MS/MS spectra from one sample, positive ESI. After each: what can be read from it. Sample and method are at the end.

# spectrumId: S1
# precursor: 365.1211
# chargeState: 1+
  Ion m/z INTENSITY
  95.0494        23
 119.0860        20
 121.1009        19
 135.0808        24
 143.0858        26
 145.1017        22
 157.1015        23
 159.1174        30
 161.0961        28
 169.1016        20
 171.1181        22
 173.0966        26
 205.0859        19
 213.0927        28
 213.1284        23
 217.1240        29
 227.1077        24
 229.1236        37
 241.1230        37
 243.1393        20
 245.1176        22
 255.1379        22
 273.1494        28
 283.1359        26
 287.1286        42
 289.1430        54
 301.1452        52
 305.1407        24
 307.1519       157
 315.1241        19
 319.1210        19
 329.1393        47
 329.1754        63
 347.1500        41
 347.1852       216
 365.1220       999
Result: Tentative composition C16H22NaO8+. Eluted at 322 s.

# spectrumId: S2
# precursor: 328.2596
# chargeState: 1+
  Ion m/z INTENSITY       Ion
  85.0651        41  C5H9O+
  88.1122        63 C5H14N+
  96.0808        68 C6H10N+
 114.0915       782 C6H12NO+
 131.1179        74 C6H15N2O+
 170.1541       453 C10H20NO+
 198.1490       999 C11H20NO2+
 206.1176        51
 224.1281        78
 241.1548       274 C12H21N2O3+
 247.1333        61
 265.1437        57
 275.1281       131
 293.1389       147
 311.1493       130
 328.2601       554 C17H34N3O3+ (precursor)
Result: Ion C17H34N3O3+, likely [M+H]+ of C17H33N3O3; structure open. (p = 0.88). Eluted at 326 s.

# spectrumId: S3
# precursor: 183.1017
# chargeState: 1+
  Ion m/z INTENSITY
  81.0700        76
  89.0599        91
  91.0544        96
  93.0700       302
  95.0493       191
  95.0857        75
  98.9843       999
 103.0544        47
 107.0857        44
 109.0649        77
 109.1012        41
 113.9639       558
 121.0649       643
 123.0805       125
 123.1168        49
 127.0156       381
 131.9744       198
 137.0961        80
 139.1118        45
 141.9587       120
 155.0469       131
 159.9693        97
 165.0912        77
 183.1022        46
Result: Ion C10H15O3+, likely [M+H]+ of C10H14O3; structure open. Much of the strong signal is not assigned to this ion. Eluted at 339 s.

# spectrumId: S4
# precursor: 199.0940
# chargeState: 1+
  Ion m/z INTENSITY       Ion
  79.0545       101   C6H7+
  81.0701       107   C6H9+
  93.0700       352   C7H9+
  95.0490       117  C6H7O+
  95.0858       226  C7H11+
  97.0652       157  C6H9O+
  99.0442       418 C5H7O2+
 100.0474       236
 100.1119       178
 101.1156       204
 106.9920       115
 107.0857       220  C8H11+
 109.0649       108  C7H9O+
 111.0443       229 C6H7O2+
 111.0805       251 C7H11O+
 121.0650       436  C8H9O+
 121.1013       607
 123.0806       337 C8H11O+
 125.0028       204
 125.0597       118 C7H9O2+
 125.0962       142 C8H13O+
 135.1172       150
 139.0756       785 C8H11O2+
 139.1117       177
 149.0600       175
 149.0963        88
 158.0032        89
 163.1120       148
 167.0706       418
 167.1066       130
 170.1774       110
 181.0862        88
 181.1225       260
 182.1267       196
 185.0814       277
 199.0944       999 C8H16NaO4+ (precursor)
Result: Tentative composition C8H16NaO4+. (p = 0.75). Eluted at 324 s.

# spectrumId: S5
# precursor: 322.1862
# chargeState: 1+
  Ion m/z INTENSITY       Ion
  83.0493        54  C5H7O+
  89.0598        55 C4H9O2+
 111.0441       151 C6H7O2+
 129.0546        50 C6H9O3+
 155.0703       999 C8H11O3+
 173.0809       632 C8H13O4+
 217.1072       338 C10H17O5+
 261.1334       105 C12H21O6+
 305.1596       928 C14H25O7+
Result: [M+NH4]+ of C14H24O7; best candidate, uncertain: 1,4,7,10,13-pentaoxacyclononadecane-14,19-dione, O=C1CCCCC(=O)OCCOCCOCCOCCO1. (p = 0.53). Eluted at 334 s.
Chance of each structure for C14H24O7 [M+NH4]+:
- 1,4,7,10,13-pentaoxacyclononadecane-14,19-dione, O=C1CCCCC(=O)OCCOCCOCCOCCO1 (53%)
- other (47%)

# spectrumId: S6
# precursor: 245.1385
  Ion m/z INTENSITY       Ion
  79.0546        94   C6H7+
  83.0857       999  C6H11+
  93.0700       100   C7H9+
  95.0857        86  C7H11+
 107.0855        51  C8H11+
 111.0806       746 C7H11O+
 121.0650        66  C8H9O+
 121.1014        45  C9H13+
 125.0960        70 C8H13O+
 129.0909        72 C7H13O2+
 135.0802        48 C9H11O+
 139.0755       353 C8H11O2+
 143.1072        80 C8H15O2+
 153.0912        55 C9H13O2+
 157.0862       587 C8H13O3+
 164.1154        42
 170.1178       204
 171.1015       105 C9H15O3+
 172.1119        43
 175.0967       507 C8H15O4+
 182.1261        95
 189.1123       470 C9H17O4+
 200.1078        92
 202.1436        47
 210.1207       116
 228.1020       412
 228.1309       114
 245.1385       638 C12H21O5+ (precursor)
Result: Ion C12H21O5+, likely [M+H]+ of C12H20O5; structure open. (p = 0.83). Eluted at 341 s.

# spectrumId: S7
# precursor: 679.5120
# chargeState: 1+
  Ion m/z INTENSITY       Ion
  83.0858        34  C6H11+
 100.1122       335 C6H14N+
 111.0443        41 C6H7O2+
 127.0869        24 C6H11N2O+
 128.0706        46 C6H10NO2+
 139.0869        44 C7H11N2O+
 140.0708        26 C7H10NO2+
 182.1541       141 C11H20NO+
 209.1650       334 C12H21N2O+
 210.1491       382 C12H20NO2+
 226.1916        71 C12H24N3O+
 227.1755        29 C12H23N2O2+
 228.1602        46 C12H22NO3+
 309.2535        23 C18H33N2O2+
 326.2809        72 C18H36N3O2+
 336.2286        68 C18H30N3O3+
 337.2129        19
 343.3073        17 C18H39N4O2+
 435.3330        49 C24H43N4O3+
 436.3183        21 C24H42N3O4+
 452.3600        57 C24H46N5O3+
 552.4423        20
 661.5023       157 C36H65N6O5+
 679.5125       999 C36H67N6O6+ (precursor)
Result: Tentatively O=C1CCCCC(=O)NCCCCCCNC(=O)CCCCC(=O)NCCCCCCNC(=O)CCCCC(=O)NCCCCCCN1 or a related isomer (C36H66N6O6, [M+H]+). (p = 0.51). Eluted at 328 s.
Chance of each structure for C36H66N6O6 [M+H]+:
- O=C1CCCCC(=O)NCCCCCCNC(=O)CCCCC(=O)NCCCCCCNC(=O)CCCCC(=O)NCCCCCCN1 (35%)
- other (65%)

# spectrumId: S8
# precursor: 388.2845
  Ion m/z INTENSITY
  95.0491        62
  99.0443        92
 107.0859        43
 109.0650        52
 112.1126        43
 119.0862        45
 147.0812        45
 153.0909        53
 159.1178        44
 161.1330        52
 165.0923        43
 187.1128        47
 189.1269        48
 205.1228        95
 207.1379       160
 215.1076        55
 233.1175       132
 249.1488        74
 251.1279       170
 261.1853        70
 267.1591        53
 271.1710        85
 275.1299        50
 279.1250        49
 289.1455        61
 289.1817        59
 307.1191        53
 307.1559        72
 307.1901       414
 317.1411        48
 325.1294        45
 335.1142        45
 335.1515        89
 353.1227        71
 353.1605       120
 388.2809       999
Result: Fragments with one fitting formula: 161.1330 C12H17+, 159.1178 C12H15+, 119.0862 C9H11+, 112.1126 C7H14N+, 109.0650 C7H9O+, 107.0859 C8H11+, 99.0443 C5H7O2+. No confident formula. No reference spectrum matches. Eluted at 323 s.

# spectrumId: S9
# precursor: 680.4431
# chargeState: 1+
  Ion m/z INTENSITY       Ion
  81.0701        66   C6H9+
  87.0442       187 C4H7O2+
  89.0599       999 C4H9O2+
  99.0806       211 C6H11O+
 131.0704        58 C6H11O3+
 133.0861       721 C6H13O3+
 143.1068        75 C8H15O2+
 177.1122       171 C8H17O4+
 187.1330        61 C10H19O3+
 283.1756        41 C12H27O7+
 663.4150        96 C30H63O15+
Result: Tentatively OCCOCCOCCOCCOCCOCCOCCCCOCCOCCOCCOCCOCCOCCOCCO or a related isomer (C30H62O15, [M+NH4]+). Likely class: Organooxygen compounds. (p = 0.52). Eluted at 341 s.
Chance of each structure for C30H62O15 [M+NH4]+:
- CCOCCOCCOCCOCCOCCOCCOCCOCCOCCOCCOCCOCCOCCOCCO (30%)
- OCCOCCOCCOCCOCCOCCOCCCCOCCOCCOCCOCCOCCOCCOCCO (17%)
- other (53%)

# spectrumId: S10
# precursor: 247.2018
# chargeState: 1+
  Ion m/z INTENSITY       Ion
  97.1013        43  C7H13+
 107.0857        60  C8H11+
 113.0598        99 C6H9O2+
 125.0962        90 C8H13O+
 131.0705        86 C6H11O3+
 135.0805        64 C9H11O+
 152.1069        41 C9H14NO+
 153.0912        80
 170.1178       999 C9H16NO2+
 202.1438       308 C10H20NO3+
 203.1279       102
Result: Tentative composition C12H27N2O3+. (p = 0.63). Eluted at 342 s.

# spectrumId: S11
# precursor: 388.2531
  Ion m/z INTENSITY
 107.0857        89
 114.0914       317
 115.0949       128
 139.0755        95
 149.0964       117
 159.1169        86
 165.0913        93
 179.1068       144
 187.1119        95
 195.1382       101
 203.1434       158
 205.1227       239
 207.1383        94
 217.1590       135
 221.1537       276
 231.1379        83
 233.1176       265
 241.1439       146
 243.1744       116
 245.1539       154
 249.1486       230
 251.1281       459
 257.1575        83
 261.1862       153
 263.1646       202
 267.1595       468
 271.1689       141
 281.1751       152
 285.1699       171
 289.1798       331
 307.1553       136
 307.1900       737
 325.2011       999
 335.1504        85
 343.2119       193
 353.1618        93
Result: Ion C19H35N2O6+, likely [M+H]+ of C19H34N2O6; structure open. The selected precursor is its M+1 isotope peak. (p = 0.84). Eluted at 333 s.

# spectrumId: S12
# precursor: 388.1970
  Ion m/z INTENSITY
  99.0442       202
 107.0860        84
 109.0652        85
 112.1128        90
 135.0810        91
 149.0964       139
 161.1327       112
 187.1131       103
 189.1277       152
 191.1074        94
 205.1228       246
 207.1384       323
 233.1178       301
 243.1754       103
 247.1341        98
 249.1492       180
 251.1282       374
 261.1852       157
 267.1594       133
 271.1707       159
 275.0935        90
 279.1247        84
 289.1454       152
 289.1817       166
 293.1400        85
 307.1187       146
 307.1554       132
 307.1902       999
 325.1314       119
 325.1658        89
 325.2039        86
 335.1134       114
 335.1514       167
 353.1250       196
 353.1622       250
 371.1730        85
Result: Ion C18H30NO8+, likely [M+NH4]+ of C18H26O8; structure open. Eluted at 323 s.

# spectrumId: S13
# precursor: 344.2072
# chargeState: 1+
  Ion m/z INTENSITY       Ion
  83.0494       556  C5H7O+
  99.0441       134 C5H7O2+
 109.0649        52  C7H9O+
 119.0854        49  C9H11+
 135.0808        49 C9H11O+
 137.0597       174 C8H9O2+
 145.1013        59 C11H13+
 155.0706        62 C8H11O3+
 161.0957        51 C11H13O+
 163.1117        49 C11H15O+
 167.1068        78 C10H15O2+
 175.0757       102 C11H11O2+
 189.0910       146 C12H13O2+
 193.0862        51
 195.1017       235 C11H15O3+
 205.1225        64
 207.1015        92
 217.0866       144
 227.1438        54 C16H19O+
 233.1179       106 C14H17O3+
 235.0970       218
 245.1543        89 C16H21O2+
 249.1125        60 C14H17O4+
 251.1280       187 C14H19O4+
 253.1072       154
 263.1285        88 C15H19O4+
 263.1621        55
 267.1225        48 C14H19O5+
 269.1387       233 C14H21O5+
 273.1484       203 C17H21O3+
 281.1393        99 C15H21O5+
 291.1240        88
 291.1589       757 C17H23O4+
 309.1340       147
 309.1693       999 C17H25O5+
 327.1434       138
Result: Ion C17H30NO6+, likely [M+NH4]+ of C17H26O6; structure open. (p = 0.90). Eluted at 326 s.

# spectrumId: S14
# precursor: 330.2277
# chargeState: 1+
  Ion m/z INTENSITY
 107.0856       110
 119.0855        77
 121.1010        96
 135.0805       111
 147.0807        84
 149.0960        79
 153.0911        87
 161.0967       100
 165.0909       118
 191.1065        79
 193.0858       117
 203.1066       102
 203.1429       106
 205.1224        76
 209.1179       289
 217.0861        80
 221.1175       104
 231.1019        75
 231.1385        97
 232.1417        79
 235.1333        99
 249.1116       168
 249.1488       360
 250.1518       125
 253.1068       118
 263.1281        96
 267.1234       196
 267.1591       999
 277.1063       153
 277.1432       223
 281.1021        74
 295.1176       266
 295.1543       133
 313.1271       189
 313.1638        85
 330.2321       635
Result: Fragments with one fitting formula: 121.1010 C9H13+, 119.0855 C9H11+, 107.0856 C8H11+. No confident formula. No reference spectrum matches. Eluted at 321 s.

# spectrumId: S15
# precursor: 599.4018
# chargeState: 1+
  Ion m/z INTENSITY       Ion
 100.1122       134 C6H14N+
 111.0440        49 C6H7O2+
 114.0915       271 C6H12NO+
 128.0706       105 C6H10NO2+
 140.0704        42 C7H10NO2+
 182.1539       194 C11H20NO+
 209.1647       152 C12H21N2O+
 210.1491       999 C12H20NO2+
 227.1767        54 C12H23N2O2+
 228.1598       183 C12H22NO3+
 245.1864        71 C12H25N2O3+
 336.2294        73 C18H30N3O3+
 337.2133       273 C18H29N2O4+
 355.2237       147 C18H31N2O5+
 358.2700        78 C18H36N3O4+
 453.3441        64 C24H45N4O4+
 563.3840        88 C30H51N4O6+
 581.3917       268 C30H53N4O7+
 599.4025       487 C30H55N4O8+ (precursor)
Result: Tentatively O=C(O)CCCCCNC(=O)CCCCCNC(=O)CCCCCNC(=O)CCCCCNC(=O)CCCCC(=O)O or a related isomer (C30H54N4O8, [M+H]+). Likely class: Fatty Acyls. (p = 0.52). Eluted at 322 s.
Chance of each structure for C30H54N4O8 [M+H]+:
- O=C(O)CCCCCNC(=O)CCCCCNC(=O)CCCCCNC(=O)CCCCCNC(=O)CCCCC(=O)O (13%)
- other (87%)

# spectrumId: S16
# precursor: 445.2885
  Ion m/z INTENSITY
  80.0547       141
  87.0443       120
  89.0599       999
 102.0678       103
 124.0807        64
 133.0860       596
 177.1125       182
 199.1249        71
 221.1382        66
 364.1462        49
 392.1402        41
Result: Fragments with one fitting formula: 89.0599 C4H9O2+, 87.0443 C4H7O2+. Often a marker: 89.0599 (polyethylene glycol unit); isomers are possible. No confident formula. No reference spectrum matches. Eluted at 323 s.

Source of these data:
Source given for the study: environmental samples
MS platform: Q Exactive
Material: reef water dissolved organic matter
Setting: coral reef
Dataset: Moorea2021 Diel PearlJam Recharge
